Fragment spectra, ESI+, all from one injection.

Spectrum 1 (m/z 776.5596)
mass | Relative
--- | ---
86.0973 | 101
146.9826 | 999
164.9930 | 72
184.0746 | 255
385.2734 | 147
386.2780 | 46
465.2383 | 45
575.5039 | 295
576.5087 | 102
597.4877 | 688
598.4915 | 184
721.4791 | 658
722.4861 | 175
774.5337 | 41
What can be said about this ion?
Ion formula probably C45H79NO7P+. This ion alone may not settle the call. Some main peaks are unassigned, so the spectrum may be mixed. Elutes at 579 s.

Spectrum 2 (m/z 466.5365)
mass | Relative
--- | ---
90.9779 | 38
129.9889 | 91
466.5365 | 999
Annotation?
Ion formula probably C32H68N+. This scan alone may not settle the call. Elutes at 601 s.

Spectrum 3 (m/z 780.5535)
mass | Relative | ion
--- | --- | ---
86.0981 | 82 | 
146.9824 | 999 | C2H5NaO4P+
164.9922 | 90 | C2H7NaO5P+
184.0739 | 898 | 
575.5045 | 203 | 
576.5046 | 108 | 
577.5179 | 119 | 
597.4850 | 502 | 
598.4904 | 185 | 
599.4989 | 134 | 
721.4781 | 448 | C39H71NaO8P+
722.4806 | 257 | 
723.4900 | 154 | 
780.5555 | 757 | C42H80NNaO8P+ (precursor)
What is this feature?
A weak lead: PC 34:2, C42H80NO8P, [M+Na]+. Elutes at 603 s.

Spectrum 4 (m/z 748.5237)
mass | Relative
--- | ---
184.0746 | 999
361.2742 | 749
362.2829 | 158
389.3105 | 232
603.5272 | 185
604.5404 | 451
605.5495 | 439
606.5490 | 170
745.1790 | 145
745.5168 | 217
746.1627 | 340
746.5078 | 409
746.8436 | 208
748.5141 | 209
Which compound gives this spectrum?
No confident formula. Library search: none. Elutes at 609 s.

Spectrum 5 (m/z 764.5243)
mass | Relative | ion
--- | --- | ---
109.1047 | 56 | 
164.0097 | 148 | 
184.0747 | 776 | C5H15NO4P+
185.0756 | 89 | 
226.9508 | 84 | 
313.2709 | 90 | 
354.2793 | 61 | 
603.5331 | 60 | 
623.5027 | 999 | 
624.5063 | 517 | 
625.5153 | 183 | 
626.5226 | 57 | 
761.1763 | 82 | 
762.5080 | 68 | 
Identity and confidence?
Composition C43H75NO8P+; not identified further. Elutes at 612 s.

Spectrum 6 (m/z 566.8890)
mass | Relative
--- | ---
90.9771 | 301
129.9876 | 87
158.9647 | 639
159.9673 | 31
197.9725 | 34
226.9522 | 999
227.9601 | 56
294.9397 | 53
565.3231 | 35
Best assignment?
Reads as inorganic or metal-containing ion. Elutes at 639 s.

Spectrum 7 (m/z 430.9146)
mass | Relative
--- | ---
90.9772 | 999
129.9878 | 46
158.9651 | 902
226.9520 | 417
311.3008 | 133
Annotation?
Likely salt cluster ion: C6H6O12Na7+. Elutes at 640 s.

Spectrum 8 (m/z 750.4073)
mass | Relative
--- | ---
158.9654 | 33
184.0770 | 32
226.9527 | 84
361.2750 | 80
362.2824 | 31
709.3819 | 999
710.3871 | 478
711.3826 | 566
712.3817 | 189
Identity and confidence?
Formula candidates: C39H60NO13+ (63% of fragment height). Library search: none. Elutes at 642 s.

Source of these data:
Organism or sample type: Mus musculus
Instrument: impact
Preparation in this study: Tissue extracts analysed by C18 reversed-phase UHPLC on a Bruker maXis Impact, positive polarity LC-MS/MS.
Method: C18 RP-UHPLC positive maXis Impact
Material: vagina
